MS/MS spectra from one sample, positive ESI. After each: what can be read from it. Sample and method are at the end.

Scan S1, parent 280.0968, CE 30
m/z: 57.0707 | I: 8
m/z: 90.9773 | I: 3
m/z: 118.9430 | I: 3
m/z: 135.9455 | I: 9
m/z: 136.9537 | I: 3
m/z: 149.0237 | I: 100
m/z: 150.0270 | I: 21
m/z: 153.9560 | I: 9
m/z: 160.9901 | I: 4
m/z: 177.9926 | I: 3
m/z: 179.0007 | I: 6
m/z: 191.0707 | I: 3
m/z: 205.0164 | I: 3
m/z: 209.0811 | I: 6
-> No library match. Candidate ion formulas, none certain: C17H14NO3+, score 0.58. The first would be C17H13NO3 as [M+H]+. The spectrum may be mixed. Retention 1390 s.

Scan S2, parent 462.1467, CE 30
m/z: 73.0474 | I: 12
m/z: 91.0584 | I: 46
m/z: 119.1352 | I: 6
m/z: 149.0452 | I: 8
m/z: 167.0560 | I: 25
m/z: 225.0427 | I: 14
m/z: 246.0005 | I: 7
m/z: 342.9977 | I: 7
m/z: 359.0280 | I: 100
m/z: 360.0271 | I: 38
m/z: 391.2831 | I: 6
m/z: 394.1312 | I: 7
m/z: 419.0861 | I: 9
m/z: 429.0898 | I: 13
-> Reads as siloxane background ion. Retention 1394 s.

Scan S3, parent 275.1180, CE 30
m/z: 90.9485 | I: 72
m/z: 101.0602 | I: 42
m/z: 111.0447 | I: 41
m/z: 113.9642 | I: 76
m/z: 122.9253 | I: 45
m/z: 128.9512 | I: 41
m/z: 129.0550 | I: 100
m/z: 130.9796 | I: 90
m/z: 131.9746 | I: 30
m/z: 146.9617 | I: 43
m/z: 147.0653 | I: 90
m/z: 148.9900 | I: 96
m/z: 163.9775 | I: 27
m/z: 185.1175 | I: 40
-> Likely iron adduct ion: FeC11H25NO3+. Retention 1394 s.

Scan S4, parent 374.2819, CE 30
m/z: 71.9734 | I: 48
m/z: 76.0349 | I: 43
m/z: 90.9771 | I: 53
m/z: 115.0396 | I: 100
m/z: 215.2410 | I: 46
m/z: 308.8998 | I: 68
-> The ion is C22H41KNO+. Another ion of the same compound would help confirm this. Much of the strong signal is not assigned to this ion. Retention 1394 s.

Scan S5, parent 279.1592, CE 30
m/z: 57.0708 | I: 7 (C4H9+)
m/z: 118.9431 | I: 1
m/z: 135.9457 | I: 4
m/z: 136.9534 | I: 1
m/z: 149.0237 | I: 100 (C8H5O3+ loss of C8H18O)
m/z: 150.0271 | I: 8
m/z: 153.9563 | I: 4
m/z: 160.9897 | I: 1
m/z: 167.0346 | I: 2
m/z: 177.9925 | I: 1
m/z: 179.0004 | I: 3
m/z: 191.0705 | I: 3
m/z: 196.0032 | I: 1
m/z: 209.0810 | I: 5 (C11H13O4+ loss of C5H10)
-> [M+H]+ of C16H22O4; a weak lead is Dibutyl phthalate, CCCCOC(=O)c1ccccc1C(=O)OCCCC or something close to it. Class: Benzene and substituted derivatives. Retention 1395 s.
Possible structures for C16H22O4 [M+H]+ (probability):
  Dibutyl phthalate, CCCCOC(=O)c1ccccc1C(=O)OCCCC, p=0.54
  Diisobutyl phthalate, CC(C)COC(=O)c1ccccc1C(=O)OCC(C)C, p=0.11
  not listed, p=0.35

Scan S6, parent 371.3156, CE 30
m/z: 71.0865 | I: 32 (C5H11+)
m/z: 91.0579 | I: 64
m/z: 101.0603 | I: 70 (C5H9O2+)
m/z: 111.0447 | I: 65 (C6H7O2+)
m/z: 129.0547 | I: 90 (C6H9O3+)
m/z: 147.0655 | I: 100 (C6H11O4+)
m/z: 285.0102 | I: 37
-> [M+H]+ of C22H42O4, probably Di(2-ethylhexyl) adipate, CCCCC(CC)COC(=O)CCCCC(=O)OCC(CC)CCCC. Class: Fatty Acyls. Retention 1396 s.
Possible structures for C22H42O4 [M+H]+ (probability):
  Di(2-ethylhexyl) adipate, CCCCC(CC)COC(=O)CCCCC(=O)OCC(CC)CCCC, p=0.73
  Dioctyl adipate, CCCCCCCCOC(=O)CCCCC(=O)OCCCCCCCC, p=0.07
  not listed, p=0.20

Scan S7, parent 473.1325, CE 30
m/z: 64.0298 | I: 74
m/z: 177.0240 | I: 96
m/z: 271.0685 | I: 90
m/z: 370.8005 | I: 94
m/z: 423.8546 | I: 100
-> The ion is C21H26KN2O8+. Another ion of the same compound would help confirm this. Much of the strong signal is not assigned to this ion. Retention 1396 s.

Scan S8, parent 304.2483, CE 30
m/z: 55.0551 | I: 1
m/z: 69.0707 | I: 28 (C5H9+)
m/z: 70.0740 | I: 1
m/z: 71.0499 | I: 2
m/z: 111.1174 | I: 100 (C8H15+ loss of C8H19NO4)
m/z: 112.1207 | I: 9
m/z: 199.1697 | I: 7 (C12H23O2+ loss of C4H11NO2)
-> [M+NH4]+ of C16H30O4, probably 2,2,4-Trimethyl-1,3-pentadienol diisobutyrate, CC(C)C(=O)OCC(C)(C)C(OC(=O)C(C)C)C(C)C. Class: Carboxylic acids and derivatives. Retention 1399 s.
Possible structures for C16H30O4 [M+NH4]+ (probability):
  2,2,4-Trimethyl-1,3-pentadienol diisobutyrate, CC(C)C(=O)OCC(C)(C)C(OC(=O)C(C)C)C(C)C, p=0.87
  (3-butanoyloxy-2,2,4-trimethylpentyl) butanoate, CCCC(=O)OCC(C)(C)C(OC(=O)CCC)C(C)C, p=0.04
  not listed, p=0.09

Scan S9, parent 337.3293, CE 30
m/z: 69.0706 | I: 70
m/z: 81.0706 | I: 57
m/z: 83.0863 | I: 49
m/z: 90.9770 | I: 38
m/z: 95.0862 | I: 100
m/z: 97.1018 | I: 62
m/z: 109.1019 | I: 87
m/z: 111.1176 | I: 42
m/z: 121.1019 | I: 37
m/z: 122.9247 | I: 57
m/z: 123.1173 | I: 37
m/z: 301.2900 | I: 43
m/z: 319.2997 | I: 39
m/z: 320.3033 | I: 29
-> Tentative composition C22H42NO+. What was isolated is the M+1 isotope of that ion. Retention 1399 s.

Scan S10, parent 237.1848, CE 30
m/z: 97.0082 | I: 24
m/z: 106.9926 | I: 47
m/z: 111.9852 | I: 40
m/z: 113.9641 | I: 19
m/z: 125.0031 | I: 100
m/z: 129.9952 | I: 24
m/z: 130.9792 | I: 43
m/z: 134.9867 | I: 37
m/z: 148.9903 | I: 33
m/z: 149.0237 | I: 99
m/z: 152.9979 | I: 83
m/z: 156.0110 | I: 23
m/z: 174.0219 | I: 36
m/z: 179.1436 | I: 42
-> Tentative composition C15H25O2+. This spectrum alone may not be enough to confirm it. Much of the strong signal is not assigned to this ion. The spectrum may be mixed. Retention 1399 s.

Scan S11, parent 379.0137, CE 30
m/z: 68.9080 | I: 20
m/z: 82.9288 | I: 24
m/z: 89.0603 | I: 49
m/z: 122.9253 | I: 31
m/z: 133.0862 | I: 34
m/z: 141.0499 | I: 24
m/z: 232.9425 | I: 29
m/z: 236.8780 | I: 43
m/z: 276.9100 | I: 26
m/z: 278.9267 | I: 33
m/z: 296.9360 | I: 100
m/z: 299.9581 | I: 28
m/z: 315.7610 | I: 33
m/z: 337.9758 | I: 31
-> Reads as inorganic or metal-containing ion. Retention 1405 s.

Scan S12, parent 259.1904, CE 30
m/z: 57.0707 | I: 26 (C4H9+)
m/z: 83.0498 | I: 8 (C5H7O+ loss of C9H20O3)
m/z: 101.0603 | I: 62 (C5H9O2+ loss of C9H18O2)
m/z: 111.0448 | I: 57 (C6H7O2+ loss of C8H20O2)
m/z: 122.9252 | I: 21
m/z: 129.0550 | I: 100 (C6H9O3+ loss of C8H18O)
m/z: 139.9635 | I: 11
m/z: 147.0654 | I: 82 (C6H11O4+ loss of C8H16)
m/z: 148.0691 | I: 9
m/z: 157.9745 | I: 8
m/z: 171.1018 | I: 10 (C9H15O3+ loss of C5H12O)
m/z: 176.9595 | I: 10
m/z: 185.1179 | I: 14 (C10H17O3+ loss of C4H10O)
m/z: 203.1288 | I: 7 (C10H19O4+ loss of C4H8)
-> Likely formula C14H26O4 ([M+H]+, ion C14H27O4+). Class: Fatty Acyls. Retention 1406 s.
Possible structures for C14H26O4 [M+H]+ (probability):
  dibutyladipate, CCCCOC(=O)CCCCC(=O)OCCCC, p=0.30
  Diisobutyl adipate, CC(C)COC(=O)CCCCC(=O)OCC(C)C, p=0.19
  not listed, p=0.51

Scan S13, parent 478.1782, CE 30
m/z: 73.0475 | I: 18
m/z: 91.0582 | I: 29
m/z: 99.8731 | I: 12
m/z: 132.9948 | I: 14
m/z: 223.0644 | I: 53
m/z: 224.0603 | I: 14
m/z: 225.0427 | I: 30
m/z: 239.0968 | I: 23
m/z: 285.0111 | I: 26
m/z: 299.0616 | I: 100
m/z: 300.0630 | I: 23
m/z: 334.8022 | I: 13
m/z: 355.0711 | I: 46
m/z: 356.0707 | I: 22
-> Reads as siloxane background ion. Retention 1406 s.

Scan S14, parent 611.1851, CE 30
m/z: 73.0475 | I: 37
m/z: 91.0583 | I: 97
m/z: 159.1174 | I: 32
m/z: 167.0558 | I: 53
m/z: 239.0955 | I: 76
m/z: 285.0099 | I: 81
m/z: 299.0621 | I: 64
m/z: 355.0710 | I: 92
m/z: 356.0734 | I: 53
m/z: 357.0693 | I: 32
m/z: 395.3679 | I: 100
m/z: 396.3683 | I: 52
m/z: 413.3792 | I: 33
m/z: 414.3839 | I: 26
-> Reads as siloxane background ion. The spectrum may be mixed. Retention 1407 s.

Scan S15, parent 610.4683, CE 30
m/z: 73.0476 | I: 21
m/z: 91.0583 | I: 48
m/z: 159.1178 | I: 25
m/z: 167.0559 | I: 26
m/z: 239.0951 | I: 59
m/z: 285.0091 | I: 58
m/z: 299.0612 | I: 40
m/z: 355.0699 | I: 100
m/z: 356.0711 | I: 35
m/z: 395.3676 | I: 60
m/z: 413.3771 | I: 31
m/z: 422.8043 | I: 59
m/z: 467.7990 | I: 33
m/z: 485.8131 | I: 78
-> Reads as siloxane background ion. The spectrum may be mixed. Retention 1408 s.

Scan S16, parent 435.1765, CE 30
m/z: 56.9049 | I: 20
m/z: 57.0342 | I: 46 (C3H5O+)
m/z: 59.0017 | I: 21
m/z: 59.0538 | I: 20
m/z: 60.9423 | I: 22
m/z: 74.0913 | I: 25
m/z: 75.0446 | I: 68 (C3H7O2+)
m/z: 93.0551 | I: 100 (C3H9O3+)
m/z: 120.8569 | I: 27
m/z: 210.9645 | I: 23
m/z: 211.8604 | I: 26
-> Tentative composition C21H27N2O8+. Another ion of the same compound would help confirm this. Retention 1411 s.

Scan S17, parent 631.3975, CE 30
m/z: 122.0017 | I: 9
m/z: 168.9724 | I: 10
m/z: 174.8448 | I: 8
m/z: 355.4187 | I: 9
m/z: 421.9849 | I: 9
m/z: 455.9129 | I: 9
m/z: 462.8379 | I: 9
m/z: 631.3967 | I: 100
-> Tentative composition C35H60KO7+. Another ion of the same compound would help confirm this. Retention 1413 s.

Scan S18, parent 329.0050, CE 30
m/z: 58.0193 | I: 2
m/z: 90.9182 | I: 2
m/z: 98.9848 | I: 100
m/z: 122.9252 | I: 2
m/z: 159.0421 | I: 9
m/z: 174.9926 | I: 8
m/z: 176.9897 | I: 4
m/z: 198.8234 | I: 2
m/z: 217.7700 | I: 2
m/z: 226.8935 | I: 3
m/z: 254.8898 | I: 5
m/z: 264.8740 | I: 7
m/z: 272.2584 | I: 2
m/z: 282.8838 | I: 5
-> Reads as inorganic or metal-containing ion. Retention 1413 s.

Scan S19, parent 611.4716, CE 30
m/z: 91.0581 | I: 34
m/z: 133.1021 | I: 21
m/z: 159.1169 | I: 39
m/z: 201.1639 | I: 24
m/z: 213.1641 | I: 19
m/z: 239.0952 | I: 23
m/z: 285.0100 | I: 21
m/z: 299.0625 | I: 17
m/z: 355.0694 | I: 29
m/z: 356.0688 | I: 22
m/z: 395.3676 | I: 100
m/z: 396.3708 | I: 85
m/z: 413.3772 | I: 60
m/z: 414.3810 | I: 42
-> Tentative composition C35H64NO7+. What was isolated is the M+1 isotope of that ion. The spectrum may be mixed. Retention 1415 s.

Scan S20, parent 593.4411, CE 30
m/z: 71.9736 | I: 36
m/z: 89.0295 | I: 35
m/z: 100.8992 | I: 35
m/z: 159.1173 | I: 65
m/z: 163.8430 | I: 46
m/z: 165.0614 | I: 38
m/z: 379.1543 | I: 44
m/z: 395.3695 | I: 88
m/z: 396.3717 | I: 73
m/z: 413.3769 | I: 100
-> Tentative composition C35H61O7+. Retention 1415 s.

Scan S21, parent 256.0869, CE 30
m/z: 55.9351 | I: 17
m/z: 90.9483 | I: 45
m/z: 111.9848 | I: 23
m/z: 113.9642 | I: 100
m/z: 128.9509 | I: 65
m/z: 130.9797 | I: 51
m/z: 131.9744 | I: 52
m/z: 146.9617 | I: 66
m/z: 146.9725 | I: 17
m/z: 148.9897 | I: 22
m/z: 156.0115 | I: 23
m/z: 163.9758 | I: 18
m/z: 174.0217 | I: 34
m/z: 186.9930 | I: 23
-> Likely iron adduct ion: FeC10H20N2O2+. Retention 1417 s.

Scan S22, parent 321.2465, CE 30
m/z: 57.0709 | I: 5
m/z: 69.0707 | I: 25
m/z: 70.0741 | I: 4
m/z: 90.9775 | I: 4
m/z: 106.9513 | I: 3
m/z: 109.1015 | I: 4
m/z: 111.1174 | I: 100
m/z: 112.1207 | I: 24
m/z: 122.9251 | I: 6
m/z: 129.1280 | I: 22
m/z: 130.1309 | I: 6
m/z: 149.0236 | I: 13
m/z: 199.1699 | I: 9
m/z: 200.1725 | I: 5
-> Likely formula C16H30O5 ([M+NH4]+, ion C16H34NO5+). What was isolated is the M+1 isotope of that ion. The spectrum may be mixed. Retention 1419 s.

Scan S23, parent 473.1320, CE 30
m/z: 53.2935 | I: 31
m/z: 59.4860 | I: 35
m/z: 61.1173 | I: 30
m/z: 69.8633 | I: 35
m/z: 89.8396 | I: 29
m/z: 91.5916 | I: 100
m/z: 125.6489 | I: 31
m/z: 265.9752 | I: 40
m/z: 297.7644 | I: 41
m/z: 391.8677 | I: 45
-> The ion is C21H26KN2O8+. Another ion of the same compound would help confirm this. Much of the strong signal is not assigned to this ion. Retention 1419 s.

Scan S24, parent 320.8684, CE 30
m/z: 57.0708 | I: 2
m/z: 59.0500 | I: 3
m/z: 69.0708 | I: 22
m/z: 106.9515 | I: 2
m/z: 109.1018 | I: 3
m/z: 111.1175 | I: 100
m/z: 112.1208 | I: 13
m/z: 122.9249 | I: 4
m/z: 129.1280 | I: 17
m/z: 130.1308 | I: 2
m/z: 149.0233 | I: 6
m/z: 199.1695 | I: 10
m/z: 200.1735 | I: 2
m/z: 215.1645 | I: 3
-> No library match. Formula: undetermined. The spectrum may be mixed. Retention 1419 s.

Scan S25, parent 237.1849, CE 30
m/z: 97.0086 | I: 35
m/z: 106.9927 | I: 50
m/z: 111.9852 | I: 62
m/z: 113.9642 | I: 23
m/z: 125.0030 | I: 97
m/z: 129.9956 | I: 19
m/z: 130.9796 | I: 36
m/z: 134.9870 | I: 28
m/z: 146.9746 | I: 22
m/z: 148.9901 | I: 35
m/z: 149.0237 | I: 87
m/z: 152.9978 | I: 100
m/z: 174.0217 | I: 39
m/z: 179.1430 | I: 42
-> Tentative composition C15H25O2+. This spectrum alone may not be enough to confirm it. Much of the strong signal is not assigned to this ion. The spectrum may be mixed. Retention 1421 s.

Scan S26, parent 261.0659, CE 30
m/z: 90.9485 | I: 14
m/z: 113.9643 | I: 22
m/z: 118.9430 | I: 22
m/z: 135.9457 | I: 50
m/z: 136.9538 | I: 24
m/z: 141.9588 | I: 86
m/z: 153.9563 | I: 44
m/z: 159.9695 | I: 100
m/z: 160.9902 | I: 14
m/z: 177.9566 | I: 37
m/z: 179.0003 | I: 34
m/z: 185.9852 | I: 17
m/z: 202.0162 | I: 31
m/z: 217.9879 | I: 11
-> Likely iron adduct ion: FeC9H19NO4+. Retention 1423 s.

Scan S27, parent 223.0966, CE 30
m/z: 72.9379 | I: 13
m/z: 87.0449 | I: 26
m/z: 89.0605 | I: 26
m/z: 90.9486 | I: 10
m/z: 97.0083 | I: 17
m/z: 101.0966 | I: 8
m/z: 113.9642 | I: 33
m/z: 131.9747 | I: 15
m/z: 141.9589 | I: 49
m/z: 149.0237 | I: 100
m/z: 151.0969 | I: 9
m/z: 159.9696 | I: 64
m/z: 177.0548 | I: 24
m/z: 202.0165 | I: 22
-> [M+H]+ of C12H14O4; probably Diethyl phthalate, CCOC(=O)c1ccccc1C(=O)OCC or a near isomer. Much of the strong signal is not assigned to this ion. The spectrum may be mixed. Retention 1425 s.

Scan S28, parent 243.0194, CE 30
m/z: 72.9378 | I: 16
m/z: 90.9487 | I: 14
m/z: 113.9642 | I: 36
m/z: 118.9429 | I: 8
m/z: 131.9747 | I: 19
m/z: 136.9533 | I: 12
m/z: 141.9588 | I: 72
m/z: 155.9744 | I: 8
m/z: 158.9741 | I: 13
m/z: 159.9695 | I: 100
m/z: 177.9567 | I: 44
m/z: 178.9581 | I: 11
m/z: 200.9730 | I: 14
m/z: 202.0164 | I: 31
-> Reads as inorganic or metal-containing ion. Retention 1427 s.

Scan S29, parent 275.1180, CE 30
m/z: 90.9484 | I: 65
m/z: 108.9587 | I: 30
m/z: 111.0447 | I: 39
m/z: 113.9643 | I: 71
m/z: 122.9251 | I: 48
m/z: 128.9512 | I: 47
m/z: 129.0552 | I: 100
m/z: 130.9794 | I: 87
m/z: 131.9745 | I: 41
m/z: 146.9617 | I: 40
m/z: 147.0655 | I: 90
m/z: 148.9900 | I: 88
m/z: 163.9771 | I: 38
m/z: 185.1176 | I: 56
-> Likely iron adduct ion: FeC11H25NO3+. Retention 1428 s.

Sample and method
Source given for the study: Reticulitermes speratus
Mass spectrometer: Q Exactive
Run details: tissue: Queen food; organism: Reticulitermes speratus; isolate: QF_MT548
